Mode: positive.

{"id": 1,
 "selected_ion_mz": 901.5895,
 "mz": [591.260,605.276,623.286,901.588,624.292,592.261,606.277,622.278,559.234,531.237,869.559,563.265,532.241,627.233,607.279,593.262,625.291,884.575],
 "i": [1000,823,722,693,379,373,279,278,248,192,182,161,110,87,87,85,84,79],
 "ion": ["C35H35N4O5+","C36H37N4O5+","C36H39N4O6+","C56H77N4O6+ (precursor)","","","","C36H38N4O6+•","C34H31N4O4+","C33H31N4O3+","C55H73N4O5+ loss of CH4O","C34H35N4O4+","","","","","",""]}
ID: Ion C56H77N4O6+, likely [M+H]+ of C56H76N4O6; structure open. Class: Tetrapyrroles and derivatives. Confidence 0.79. It comes off at 8.4 min.

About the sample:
Mass spectrometer: impact HD
Run type: blank
Dataset: Moorena bouillonii extracts
